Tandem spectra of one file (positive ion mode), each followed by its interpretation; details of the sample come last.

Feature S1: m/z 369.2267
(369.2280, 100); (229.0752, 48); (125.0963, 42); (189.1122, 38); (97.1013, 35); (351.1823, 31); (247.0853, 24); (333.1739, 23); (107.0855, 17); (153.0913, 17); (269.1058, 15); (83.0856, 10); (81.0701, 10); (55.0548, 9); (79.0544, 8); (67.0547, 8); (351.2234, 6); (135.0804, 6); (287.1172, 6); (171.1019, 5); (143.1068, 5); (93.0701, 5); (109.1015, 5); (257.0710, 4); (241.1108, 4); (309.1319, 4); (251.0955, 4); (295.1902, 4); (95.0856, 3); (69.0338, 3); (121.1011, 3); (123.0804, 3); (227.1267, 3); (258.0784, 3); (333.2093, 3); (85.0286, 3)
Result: Tentative composition C20H33O6+. This ion alone may not settle the call. It comes off at 3.9 min.
Assigned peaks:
369.2280: precursor
295.1902: C17H27O4+ (loss of C3H6O2)
189.1122: C9H17O4+ (loss of C11H16O2)
171.1019: C9H15O3+ (loss of C11H18O3)
153.0913: C9H13O2+
143.1068: C8H15O2+
135.0804: C9H11O+
125.0963: C8H13O+
123.0804: C8H11O+
121.1011: C9H13+
109.1015: C8H13+
107.0855: C8H11+
97.1013: C7H13+
95.0856: C7H11+
93.0701: C7H9+
85.0286: C4H5O2+
83.0856: C6H11+
81.0701: C6H9+
79.0544: C6H7+
69.0338: C4H5O+
67.0547: C5H7+
55.0548: C4H7+

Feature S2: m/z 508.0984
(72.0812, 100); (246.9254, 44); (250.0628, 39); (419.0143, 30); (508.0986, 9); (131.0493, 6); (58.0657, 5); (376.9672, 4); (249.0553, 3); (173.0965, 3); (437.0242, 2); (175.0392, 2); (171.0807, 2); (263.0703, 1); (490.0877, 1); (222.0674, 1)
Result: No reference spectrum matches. Tentative formulas, best first: C20H24NNaO11P+ (score 0.50, explains 100%); C17H28KNO12P+ (score 0.09, explains 100%). By mass alone: 72.0812 C4H10N+, 58.0657 C3H8N+. It comes off at 3.9 min.

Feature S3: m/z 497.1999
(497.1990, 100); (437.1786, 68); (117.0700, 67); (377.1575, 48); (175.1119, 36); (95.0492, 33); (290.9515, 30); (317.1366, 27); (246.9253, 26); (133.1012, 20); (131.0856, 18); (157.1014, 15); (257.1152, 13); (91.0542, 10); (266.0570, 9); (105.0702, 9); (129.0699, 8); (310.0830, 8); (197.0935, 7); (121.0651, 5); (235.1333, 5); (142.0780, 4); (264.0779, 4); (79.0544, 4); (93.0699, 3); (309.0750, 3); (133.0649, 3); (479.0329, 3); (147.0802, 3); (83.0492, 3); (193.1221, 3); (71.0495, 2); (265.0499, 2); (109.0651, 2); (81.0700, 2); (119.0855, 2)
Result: C22H34NaO11+; most likely C22H34O11 as [M+Na]+. No structure assigned. It comes off at 3.9 min.
Assigned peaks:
497.1990: precursor
437.1786: C20H30NaO9+ (loss of C2H4O2)
377.1575: C18H26NaO7+ (loss of C4H8O4)
317.1366: C16H22NaO5+ (loss of C6H12O6)
266.0570: C16H10O4+•
257.1152: C14H18NaO3+
235.1333: C14H19O3+
197.0935: C12H14NaO+
175.1119: C12H15O+
157.1014: C12H13+
147.0802: C10H11O+
133.1012: C10H13+
133.0649: C9H9O+
131.0856: C10H11+
129.0699: C10H9+
121.0651: C8H9O+
117.0700: C9H9+
105.0702: C8H9+
95.0492: C6H7O+
93.0699: C7H9+
91.0542: C7H7+
79.0544: C6H7+

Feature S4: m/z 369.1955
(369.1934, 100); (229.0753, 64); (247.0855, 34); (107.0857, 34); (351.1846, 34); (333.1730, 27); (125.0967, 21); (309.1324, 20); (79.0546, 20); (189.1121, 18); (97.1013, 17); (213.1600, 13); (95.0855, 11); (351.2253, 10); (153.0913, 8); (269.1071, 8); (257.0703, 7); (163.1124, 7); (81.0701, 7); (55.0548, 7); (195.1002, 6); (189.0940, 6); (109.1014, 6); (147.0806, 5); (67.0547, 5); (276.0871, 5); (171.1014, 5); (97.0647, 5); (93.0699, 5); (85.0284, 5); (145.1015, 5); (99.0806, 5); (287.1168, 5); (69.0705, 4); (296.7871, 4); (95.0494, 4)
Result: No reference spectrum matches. Tentative formulas, best first: C16H35O5P2+ (score 0.51, explains 77%). If right, neutral C16H34O5P2, [M+H]+. Assuming C16H35O5P2+: fragment formulas: 351.1846 C16H33O4P2+, 287.1168 C10H25O5P2+, 269.1071 C10H23O4P2+, 257.0703 C8H19O5P2+, 247.0855 C7H21O5P2+, 229.0753 C7H19O4P2+, 163.1124 C11H15O+, 153.0913 C9H13O2+, 147.0806 C10H11O+, 145.1015 C11H13+, 125.0967 C8H13O+, 109.1014 C8H13+, 107.0857 C8H11+, 99.0806 C6H11O+, 97.1013 C7H13+, 97.0647 C6H9O+, 95.0855 C7H11+, 95.0494 C6H7O+, 93.0699 C7H9+, 85.0284 C4H5O2+, 81.0701 C6H9+, 79.0546 C6H7+, 69.0705 C5H9+, 67.0547 C5H7+, 55.0548 C4H7+. Precursor loses H2O to 351.1846. It comes off at 3.9 min.

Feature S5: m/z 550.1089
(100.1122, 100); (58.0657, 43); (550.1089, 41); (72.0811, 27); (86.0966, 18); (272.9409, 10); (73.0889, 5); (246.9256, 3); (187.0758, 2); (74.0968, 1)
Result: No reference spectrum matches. Tentative formulas, best first: C22H26NNaO12P+ (score 0.32, explains 100%). By mass alone: 100.1122 C6H14N+, 86.0966 C5H12N+, 72.0811 C4H10N+, 58.0657 C3H8N+. It comes off at 3.9 min.

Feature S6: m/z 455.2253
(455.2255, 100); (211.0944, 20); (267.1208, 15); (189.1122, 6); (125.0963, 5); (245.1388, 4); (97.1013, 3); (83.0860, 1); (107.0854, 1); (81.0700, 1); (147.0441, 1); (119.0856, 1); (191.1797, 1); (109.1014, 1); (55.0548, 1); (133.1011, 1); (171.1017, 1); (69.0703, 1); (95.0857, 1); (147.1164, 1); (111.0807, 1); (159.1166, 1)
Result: Tentative composition C21H36NaO9+. It comes off at 4.0 min.
Assigned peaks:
455.2255: precursor
267.1208: C12H20NaO5+ (loss of C9H16O4)
245.1388: C12H21O5+
211.0944: C9H16NaO4+
191.1797: C14H23+
189.1122: C9H17O4+
147.0441: C9H7O2+
125.0963: C8H13O+
119.0856: C9H11+
109.1014: C8H13+
107.0854: C8H11+
97.1013: C7H13+
83.0860: C6H11+
81.0700: C6H9+
55.0548: C4H7+

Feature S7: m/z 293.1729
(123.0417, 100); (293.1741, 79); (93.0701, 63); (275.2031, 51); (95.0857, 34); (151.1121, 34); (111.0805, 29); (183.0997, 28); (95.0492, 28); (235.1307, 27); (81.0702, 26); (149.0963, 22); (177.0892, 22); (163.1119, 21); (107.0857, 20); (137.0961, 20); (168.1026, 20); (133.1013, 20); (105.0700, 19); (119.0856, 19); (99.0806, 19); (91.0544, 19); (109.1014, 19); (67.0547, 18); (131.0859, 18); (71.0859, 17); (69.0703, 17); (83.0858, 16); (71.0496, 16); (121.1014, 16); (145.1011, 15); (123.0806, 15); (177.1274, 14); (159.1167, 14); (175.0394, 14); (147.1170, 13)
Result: C15H26NaO4+; most likely C15H26O4 as [M+Na]+. No structure assigned. This scan alone may not settle the call. It comes off at 4.0 min.
Assigned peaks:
293.1741: precursor
235.1307: C12H20NaO3+ (loss of C3H6O)
183.0997: C8H16NaO3+ (loss of C7H10O)
177.1274: C12H17O+ (loss of C3H9NaO3)
177.0892: C9H14NaO2+ (loss of C6H12O2)
163.1119: C11H15O+ (loss of C4H11NaO3)
159.1167: C12H15+ (loss of C3H11NaO4)
151.1121: C10H15O+ (loss of C5H11NaO3)
149.0963: C10H13O+ (loss of C5H13NaO3)
147.1170: C11H15+ (loss of C4H11NaO4)
145.1011: C11H13+ (loss of C4H13NaO4)
137.0961: C9H13O+ (loss of C6H13NaO3)
133.1013: C10H13+ (loss of C5H13NaO4)
131.0859: C10H11+ (loss of C5H15NaO4)
123.0806: C8H11O+ (loss of C7H15NaO3)
123.0417: C5H8NaO2+ (loss of C10H18O2)
121.1014: C9H13+ (loss of C6H13NaO4)
119.0856: C9H11+ (loss of C6H15NaO4)
111.0805: C7H11O+ (loss of C8H15NaO3)
109.1014: C8H13+ (loss of C7H13NaO4)
107.0857: C8H11+ (loss of C7H15NaO4)
105.0700: C8H9+ (loss of C7H17NaO4)
99.0806: C6H11O+ (loss of C9H15NaO3)
95.0857: C7H11+ (loss of C8H15NaO4)
95.0492: C6H7O+ (loss of C9H19NaO3)
93.0701: C7H9+
91.0544: C7H7+
83.0858: C6H11+
81.0702: C6H9+
71.0859: C5H11+
71.0496: C4H7O+
69.0703: C5H9+
67.0547: C5H7+

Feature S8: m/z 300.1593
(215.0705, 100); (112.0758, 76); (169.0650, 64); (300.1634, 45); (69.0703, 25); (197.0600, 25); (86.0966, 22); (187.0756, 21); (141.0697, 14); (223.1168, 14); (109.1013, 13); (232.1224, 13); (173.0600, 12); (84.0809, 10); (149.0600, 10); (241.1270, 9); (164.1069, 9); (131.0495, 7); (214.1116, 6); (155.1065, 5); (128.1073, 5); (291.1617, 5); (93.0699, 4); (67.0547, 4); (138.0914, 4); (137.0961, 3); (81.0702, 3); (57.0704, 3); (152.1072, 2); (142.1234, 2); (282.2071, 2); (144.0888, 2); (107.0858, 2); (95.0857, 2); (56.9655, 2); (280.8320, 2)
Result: [M+H]+ of C18H21NO3; best candidate, uncertain: O=C(C=CC=CC=Cc1ccc(O)c(O)c1)N1CCCCC1. It comes off at 4.0 min.
Assigned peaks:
300.1634: precursor
215.0705: C13H11O3+ (loss of C5H11N)
197.0600: C13H9O2+ (loss of C5H13NO)
187.0756: C12H11O2+ (loss of C6H11NO)
173.0600: C11H9O2+ (loss of C7H13NO)
169.0650: C12H9O+ (loss of C6H13NO2)
164.1069: C10H14NO+ (loss of C8H8O2)
155.1065: C9H15O2+ (loss of C9H7NO)
149.0600: C9H9O2+ (loss of C9H13NO)
141.0697: C11H9+ (loss of C7H13NO3)
131.0495: C9H7O+ (loss of C9H15NO2)
128.1073: C7H14NO+ (loss of C11H8O2)
112.0758: C6H10NO+ (loss of C12H12O2)
109.1013: C8H13+ (loss of C10H9NO3)
93.0699: C7H9+
86.0966: C5H12N+
84.0809: C5H10N+
69.0703: C5H9+
67.0547: C5H7+
Chance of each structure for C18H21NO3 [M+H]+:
54% O=C(C=CC=CC=Cc1ccc(O)c(O)c1)N1CCCCC1
46% something else

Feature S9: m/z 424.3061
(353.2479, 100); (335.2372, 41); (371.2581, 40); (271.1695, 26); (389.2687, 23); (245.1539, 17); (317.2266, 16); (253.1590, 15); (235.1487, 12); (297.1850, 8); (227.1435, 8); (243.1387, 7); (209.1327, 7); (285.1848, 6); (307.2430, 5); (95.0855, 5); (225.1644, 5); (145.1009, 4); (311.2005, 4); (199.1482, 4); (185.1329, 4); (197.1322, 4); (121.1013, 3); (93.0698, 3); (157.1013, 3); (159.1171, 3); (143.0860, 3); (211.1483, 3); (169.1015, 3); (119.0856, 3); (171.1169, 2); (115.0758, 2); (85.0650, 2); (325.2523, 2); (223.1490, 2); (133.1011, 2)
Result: [M+NH4]+ of C24H38O5; best candidate, uncertain: 7-Ketodeoxycholic acid, CC(CCC(=O)O)C1CCC2C3C(=O)CC4CC(O)CCC4(C)C3CC(O)C12C. It comes off at 4.0 min.
Assigned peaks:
389.2687: C24H37O4+ (loss of H2O + NH3)
371.2581: C24H35O3+ (loss of 2 H2O + NH3)
353.2479: C24H33O2+ (loss of H9NO3)
335.2372: C24H31O+ (loss of H11NO4)
311.2005: C21H27O2+ (loss of C3H15NO3)
307.2430: C23H31+ (loss of CH11NO5)
227.1435: C16H19O+ (loss of C8H23NO4)
225.1644: C17H21+ (loss of C7H21NO5)
209.1327: C16H17+
145.1009: C11H13+
95.0855: C7H11+
Chance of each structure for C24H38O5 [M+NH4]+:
66% 7-Ketodeoxycholic acid, CC(CCC(=O)O)C1CCC2C3C(=O)CC4CC(O)CCC4(C)C3CC(O)C12C
34% something else

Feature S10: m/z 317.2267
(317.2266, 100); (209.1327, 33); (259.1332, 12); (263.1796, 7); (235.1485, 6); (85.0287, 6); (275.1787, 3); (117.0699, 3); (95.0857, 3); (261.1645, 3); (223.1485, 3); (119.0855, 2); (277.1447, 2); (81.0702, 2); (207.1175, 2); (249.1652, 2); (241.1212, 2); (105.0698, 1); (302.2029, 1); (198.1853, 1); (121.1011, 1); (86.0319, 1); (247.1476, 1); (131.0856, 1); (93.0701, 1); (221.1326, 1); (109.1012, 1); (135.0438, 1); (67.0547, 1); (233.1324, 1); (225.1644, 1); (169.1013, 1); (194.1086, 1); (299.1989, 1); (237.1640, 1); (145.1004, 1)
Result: Tentative composition C24H29+. This ion alone may not settle the call. It comes off at 4.0 min.
Assigned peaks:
317.2266: precursor
263.1796: C20H23+ (loss of C4H6)
261.1645: C20H21+ (loss of C4H8)
235.1485: C18H19+ (loss of C6H10)
223.1485: C17H19+ (loss of C7H10)
209.1327: C16H17+ (loss of C8H12)
207.1175: C16H15+ (loss of C8H14)
119.0855: C9H11+ (loss of C15H18)
117.0699: C9H9+
105.0698: C8H9+
95.0857: C7H11+
81.0702: C6H9+

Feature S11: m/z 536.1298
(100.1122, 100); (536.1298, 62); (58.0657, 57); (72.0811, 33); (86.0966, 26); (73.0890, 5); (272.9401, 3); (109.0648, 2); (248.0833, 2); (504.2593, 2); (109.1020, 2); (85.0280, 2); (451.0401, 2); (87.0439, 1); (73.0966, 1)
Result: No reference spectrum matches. Tentative formulas, best first: C28H27NO6PS+ (score 0.16, explains 88%). By mass alone: 100.1122 C6H14N+, 86.0966 C5H12N+, 72.0811 C4H10N+, 58.0657 C3H8N+. Often a marker: 86.0966 (leucine or isoleucine immonium); isomers are possible. It comes off at 4.0 min.

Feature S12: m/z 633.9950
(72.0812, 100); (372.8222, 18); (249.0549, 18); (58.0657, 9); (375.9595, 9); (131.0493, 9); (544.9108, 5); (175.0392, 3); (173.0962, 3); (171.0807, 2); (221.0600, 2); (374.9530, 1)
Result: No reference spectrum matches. Formula: undetermined. By mass alone: 72.0812 C4H10N+, 58.0657 C3H8N+. It comes off at 4.0 min.

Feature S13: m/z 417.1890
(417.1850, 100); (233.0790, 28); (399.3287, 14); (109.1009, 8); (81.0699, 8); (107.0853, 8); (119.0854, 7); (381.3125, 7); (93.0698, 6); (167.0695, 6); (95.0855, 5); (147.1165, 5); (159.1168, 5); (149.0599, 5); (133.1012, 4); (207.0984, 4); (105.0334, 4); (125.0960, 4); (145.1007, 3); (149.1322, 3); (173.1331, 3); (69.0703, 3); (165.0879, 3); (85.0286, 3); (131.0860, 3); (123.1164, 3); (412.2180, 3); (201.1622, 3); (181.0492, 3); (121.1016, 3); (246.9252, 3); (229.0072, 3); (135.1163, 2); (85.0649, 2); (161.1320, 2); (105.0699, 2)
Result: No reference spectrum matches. Formula: undetermined. By mass alone: 173.1331 C13H17+, 159.1168 C12H15+, 133.1012 C10H13+, 131.0860 C10H11+, 125.0960 C8H13O+, 121.1016 C9H13+, 119.0854 C9H11+, 109.1009 C8H13+, 107.0853 C8H11+, 105.0699 C8H9+, 95.0855 C7H11+, 93.0698 C7H9+, 85.0649 C5H9O+, 85.0286 C4H5O2+, 81.0699 C6H9+, 69.0703 C5H9+. It comes off at 4.1 min.

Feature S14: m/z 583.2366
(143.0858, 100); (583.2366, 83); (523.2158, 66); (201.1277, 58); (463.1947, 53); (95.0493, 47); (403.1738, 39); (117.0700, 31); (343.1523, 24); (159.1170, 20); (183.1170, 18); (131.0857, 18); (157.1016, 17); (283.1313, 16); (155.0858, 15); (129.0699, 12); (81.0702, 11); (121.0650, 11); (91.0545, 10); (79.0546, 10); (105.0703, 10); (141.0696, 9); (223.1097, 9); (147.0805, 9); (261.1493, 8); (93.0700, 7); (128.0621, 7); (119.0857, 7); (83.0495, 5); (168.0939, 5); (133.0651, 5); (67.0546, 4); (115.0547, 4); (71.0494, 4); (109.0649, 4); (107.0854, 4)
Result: Tentative composition C26H40NaO13+. It comes off at 4.1 min.
Assigned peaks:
583.2366: precursor
523.2158: C24H36NaO11+ (loss of C2H4O2)
463.1947: C22H32NaO9+ (loss of C4H8O4)
403.1738: C20H28NaO7+ (loss of C6H12O6)
343.1523: C18H24NaO5+
283.1313: C16H20NaO3+
261.1493: C16H21O3+
223.1097: C14H16NaO+
201.1277: C14H17O+
183.1170: C14H15+
159.1170: C12H15+
157.1016: C12H13+
155.0858: C12H11+
147.0805: C10H11O+
143.0858: C11H11+
141.0696: C11H9+
133.0651: C9H9O+
131.0857: C10H11+
129.0699: C10H9+
121.0650: C8H9O+
119.0857: C9H11+
117.0700: C9H9+
115.0547: C9H7+
109.0649: C7H9O+
107.0854: C8H11+
105.0703: C8H9+
95.0493: C6H7O+
93.0700: C7H9+
91.0545: C7H7+
83.0495: C5H7O+
81.0702: C6H9+
79.0546: C6H7+
71.0494: C4H7O+
67.0546: C5H7+

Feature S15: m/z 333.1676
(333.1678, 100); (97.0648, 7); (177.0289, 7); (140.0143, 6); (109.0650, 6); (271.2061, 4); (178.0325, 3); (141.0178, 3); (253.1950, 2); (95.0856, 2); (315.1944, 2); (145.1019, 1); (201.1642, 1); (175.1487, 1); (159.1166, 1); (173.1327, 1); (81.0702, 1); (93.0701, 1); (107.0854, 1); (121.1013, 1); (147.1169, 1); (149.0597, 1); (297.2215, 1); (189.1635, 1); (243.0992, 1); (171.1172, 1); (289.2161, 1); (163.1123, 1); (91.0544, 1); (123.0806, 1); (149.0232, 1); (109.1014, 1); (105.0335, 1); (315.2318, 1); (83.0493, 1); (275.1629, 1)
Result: Tentative composition C17H26NaO5+. It comes off at 4.1 min.
Assigned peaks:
333.1678: precursor
275.1629: C15H24NaO3+ (loss of C2H2O2)
243.0992: C13H16NaO3+ (loss of C4H10O2)
201.1642: C15H21+ (loss of C2H5NaO5)
189.1635: C14H21+ (loss of C3H5NaO5)
175.1487: C13H19+ (loss of C4H7NaO5)
173.1327: C13H17+ (loss of C4H9NaO5)
171.1172: C13H15+ (loss of C4H11NaO5)
163.1123: C11H15O+ (loss of C6H11NaO4)
159.1166: C12H15+ (loss of C5H11NaO5)
149.0597: C9H9O2+ (loss of C8H17NaO3)
149.0232: C8H5O3+ (loss of C9H21NaO2)
147.1169: C11H15+ (loss of C6H11NaO5)
145.1019: C11H13+ (loss of C6H13NaO5)
123.0806: C8H11O+
121.1013: C9H13+
109.1014: C8H13+
109.0650: C7H9O+
107.0854: C8H11+
105.0335: C7H5O+
97.0648: C6H9O+
95.0856: C7H11+
93.0701: C7H9+
91.0544: C7H7+
83.0493: C5H7O+
81.0702: C6H9+

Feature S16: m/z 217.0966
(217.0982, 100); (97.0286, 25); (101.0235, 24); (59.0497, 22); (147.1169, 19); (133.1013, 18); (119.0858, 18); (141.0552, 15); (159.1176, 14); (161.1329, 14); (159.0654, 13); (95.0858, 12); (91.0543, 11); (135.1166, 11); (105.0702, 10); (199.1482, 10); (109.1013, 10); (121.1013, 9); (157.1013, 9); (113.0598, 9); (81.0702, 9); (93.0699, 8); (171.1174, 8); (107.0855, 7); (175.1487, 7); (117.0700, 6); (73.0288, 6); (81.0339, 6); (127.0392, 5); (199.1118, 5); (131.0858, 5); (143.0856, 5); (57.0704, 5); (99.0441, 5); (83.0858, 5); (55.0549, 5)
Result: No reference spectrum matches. Formula: undetermined. By mass alone: 159.0654 C7H11O4+, 143.0856 C11H11+, 141.0552 C7H9O3+, 135.1166 C10H15+, 133.1013 C10H13+, 131.0858 C10H11+, 121.1013 C9H13+, 119.0858 C9H11+, 117.0700 C9H9+, 113.0598 C6H9O2+, 109.1013 C8H13+, 107.0855 C8H11+, 105.0702 C8H9+, 99.0441 C5H7O2+, 97.0286 C5H5O2+, 95.0858 C7H11+, 93.0699 C7H9+, 91.0543 C7H7+, 83.0858 C6H11+, 81.0702 C6H9+, 81.0339 C5H5O+, 73.0288 C3H5O2+, 59.0497 C3H7O+, 57.0704 C4H9+. Often a marker: 91.0543 (benzyl or tropylium); isomers are possible. It comes off at 4.1 min.

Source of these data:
Species: Homo sapiens
Acquired on: Q Exactive
Extract: ethanol-water (9:1)
Treatment: bacteriophage therapy with antibiotics
Method: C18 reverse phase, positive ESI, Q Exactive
Time: day 6
Clinical group: Staphylococcus aureus device infection
Material: feces swab
Dataset: Bacteriophage
MassIVE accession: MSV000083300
